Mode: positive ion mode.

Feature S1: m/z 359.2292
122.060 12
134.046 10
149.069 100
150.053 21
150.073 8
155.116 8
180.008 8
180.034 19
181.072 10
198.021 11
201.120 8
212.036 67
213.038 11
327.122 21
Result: Tentative composition C16H31N4O5+. The call may need more than this one scan. Elutes at 184 s.

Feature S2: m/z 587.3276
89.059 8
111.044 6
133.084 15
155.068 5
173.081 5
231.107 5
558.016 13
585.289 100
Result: Tentative composition C26H51O14+. This ion alone may not settle the call. Much of the strong signal is not assigned to this ion. Elutes at 197 s.

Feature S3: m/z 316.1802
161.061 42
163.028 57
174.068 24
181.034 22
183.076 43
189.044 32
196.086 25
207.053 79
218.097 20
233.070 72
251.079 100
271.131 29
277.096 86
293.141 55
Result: Reads as calcium adduct ion (CaC15H29N2ONa+). (p = 0.69). Elutes at 202 s.

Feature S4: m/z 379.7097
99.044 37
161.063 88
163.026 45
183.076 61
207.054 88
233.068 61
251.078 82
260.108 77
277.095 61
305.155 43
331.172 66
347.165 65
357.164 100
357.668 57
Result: Low-mass fragments fit 99.044 C5H7O2+. Formula: undetermined. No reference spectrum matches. Elutes at 210 s.

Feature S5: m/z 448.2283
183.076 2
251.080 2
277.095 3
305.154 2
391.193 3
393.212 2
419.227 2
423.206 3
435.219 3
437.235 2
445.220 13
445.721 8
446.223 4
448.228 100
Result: Formula: undetermined. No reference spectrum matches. Elutes at 221 s.

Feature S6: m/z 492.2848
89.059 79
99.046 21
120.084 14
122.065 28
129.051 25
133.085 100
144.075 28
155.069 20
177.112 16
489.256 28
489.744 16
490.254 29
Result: Low-mass fragments fit 144.075 C5H10N3O2+, 89.059 C4H9O2+. Possible markers: 89.059 (polyethylene glycol unit). Formula: undetermined. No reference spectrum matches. Elutes at 229 s.

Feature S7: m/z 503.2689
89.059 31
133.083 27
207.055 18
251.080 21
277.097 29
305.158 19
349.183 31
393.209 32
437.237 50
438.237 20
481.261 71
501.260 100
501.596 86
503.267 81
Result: Low-mass fragments fit 89.059 C4H9O2+. Possible markers: 89.059 (polyethylene glycol unit). Formula: undetermined. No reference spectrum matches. Elutes at 241 s.

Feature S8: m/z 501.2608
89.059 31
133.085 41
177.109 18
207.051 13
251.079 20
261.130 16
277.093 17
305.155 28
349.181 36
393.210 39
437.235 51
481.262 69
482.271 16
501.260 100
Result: Low-mass fragments fit 133.085 C6H13O3+, 89.059 C4H9O2+. Possible markers: 133.085 (polyethylene glycol unit), 89.059 (polyethylene glycol unit). Formula: undetermined. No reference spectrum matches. Elutes at 241 s.

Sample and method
Organism: Homo sapiens
Acquired on: impact
Treatment: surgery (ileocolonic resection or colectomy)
Clinical group: ulcerative colitis
Material: feces
Project: SEED Grants - IBD Fecal
Tags: GNPS, IBD, Fecal, Metabolomics
